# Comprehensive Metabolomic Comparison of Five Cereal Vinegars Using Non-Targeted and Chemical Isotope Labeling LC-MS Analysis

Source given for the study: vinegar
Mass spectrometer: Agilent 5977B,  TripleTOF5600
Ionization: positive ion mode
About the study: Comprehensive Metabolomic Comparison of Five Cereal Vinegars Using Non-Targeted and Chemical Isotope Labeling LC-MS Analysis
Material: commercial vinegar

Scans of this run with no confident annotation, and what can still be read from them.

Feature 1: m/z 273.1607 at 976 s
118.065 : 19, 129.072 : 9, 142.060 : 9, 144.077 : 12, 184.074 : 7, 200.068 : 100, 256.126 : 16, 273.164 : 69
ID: Small ions: 118.065 C8H8N+.

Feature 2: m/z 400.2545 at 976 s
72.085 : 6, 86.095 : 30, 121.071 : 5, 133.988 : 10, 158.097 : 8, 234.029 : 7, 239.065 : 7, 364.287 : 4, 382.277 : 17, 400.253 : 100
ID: Ion formula probably C18H34N5O5+. The call may need more than this one scan.

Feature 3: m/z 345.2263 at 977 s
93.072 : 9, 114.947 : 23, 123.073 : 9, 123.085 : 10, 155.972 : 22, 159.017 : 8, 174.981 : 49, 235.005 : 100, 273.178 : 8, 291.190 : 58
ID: Ion formula probably C18H33O6+. A better scan would help confirm this. Much of the strong signal is not assigned to this ion.

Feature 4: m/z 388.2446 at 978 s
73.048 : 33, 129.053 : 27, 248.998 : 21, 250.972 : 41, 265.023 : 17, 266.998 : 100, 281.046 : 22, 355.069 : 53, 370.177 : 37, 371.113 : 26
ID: Reads as siloxane background ion. (p = 0.95)

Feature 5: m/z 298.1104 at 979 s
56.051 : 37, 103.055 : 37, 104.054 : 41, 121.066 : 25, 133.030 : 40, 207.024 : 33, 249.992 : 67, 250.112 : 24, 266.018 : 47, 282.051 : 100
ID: Small ions: 121.066 C8H9O+, 103.055 C8H7+.

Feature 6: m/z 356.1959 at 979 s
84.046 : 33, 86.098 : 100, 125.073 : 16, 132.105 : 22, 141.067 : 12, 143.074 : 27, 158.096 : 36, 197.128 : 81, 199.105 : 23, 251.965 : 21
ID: Ion formula probably C20H26N3O3+. (p = 0.54).
Annotated peaks: 197.128 = C10H17N2O2+; 158.096 = C11H12N+; 143.074 = C10H9N+•; 141.067 = C6H9N2O2+; 86.098 = C5H12N+

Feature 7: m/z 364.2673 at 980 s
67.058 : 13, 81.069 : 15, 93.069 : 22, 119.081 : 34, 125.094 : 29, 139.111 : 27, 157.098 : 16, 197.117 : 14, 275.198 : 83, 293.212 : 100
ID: Small ions: 119.081 C4H11N2O2+.

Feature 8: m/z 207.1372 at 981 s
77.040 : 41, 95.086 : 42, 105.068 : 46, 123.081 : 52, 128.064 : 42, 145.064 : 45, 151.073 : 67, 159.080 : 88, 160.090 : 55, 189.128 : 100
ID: Ion formula C13H19O2+; adduct and structure open.

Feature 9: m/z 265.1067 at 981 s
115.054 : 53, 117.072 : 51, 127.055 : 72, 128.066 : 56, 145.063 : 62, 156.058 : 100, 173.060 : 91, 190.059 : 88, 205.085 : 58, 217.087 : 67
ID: Ion formula C14H17O5+; adduct and structure open.

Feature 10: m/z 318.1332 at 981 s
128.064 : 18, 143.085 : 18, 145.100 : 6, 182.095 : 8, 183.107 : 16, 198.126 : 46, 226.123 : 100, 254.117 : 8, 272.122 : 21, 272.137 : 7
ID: C17H20NO5+; most likely C17H19NO5 as [M+H]+. No structure assigned. (p = 0.85).
Annotated peaks: 254.117 = C16H16NO2+; 226.123 = C15H16NO+; 143.085 = C11H11+

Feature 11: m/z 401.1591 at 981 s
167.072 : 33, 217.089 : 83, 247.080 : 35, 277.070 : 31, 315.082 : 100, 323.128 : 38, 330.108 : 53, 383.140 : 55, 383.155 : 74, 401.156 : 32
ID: Ion formula probably C22H25O7+. Much of the strong signal is not assigned to this ion.

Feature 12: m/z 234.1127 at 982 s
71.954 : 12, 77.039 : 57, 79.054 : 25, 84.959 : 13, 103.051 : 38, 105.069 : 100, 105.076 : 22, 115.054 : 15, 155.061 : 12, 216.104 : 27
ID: Ion formula probably C13H16NO3+. The call may need more than this one scan. (p = 0.73).
Annotated peaks: 115.054 = C9H7+; 105.069 = C8H9+; 79.054 = C6H7+; 77.039 = C6H5+

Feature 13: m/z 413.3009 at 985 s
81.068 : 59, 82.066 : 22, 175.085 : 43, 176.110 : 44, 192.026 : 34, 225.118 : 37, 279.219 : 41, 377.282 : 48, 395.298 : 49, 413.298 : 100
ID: Mass differences fit 2 H2O to 377.282. Small ions: 82.066 C5H8N+.

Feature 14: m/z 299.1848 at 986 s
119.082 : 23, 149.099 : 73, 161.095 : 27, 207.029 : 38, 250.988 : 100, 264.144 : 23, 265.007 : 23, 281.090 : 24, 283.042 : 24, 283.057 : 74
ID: Ion formula probably C16H27O5+. Much of the strong signal is not assigned to this ion.

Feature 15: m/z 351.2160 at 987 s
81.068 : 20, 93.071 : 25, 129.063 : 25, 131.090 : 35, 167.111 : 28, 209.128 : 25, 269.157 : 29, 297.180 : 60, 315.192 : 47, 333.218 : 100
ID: Small ions: 93.071 C7H9+.
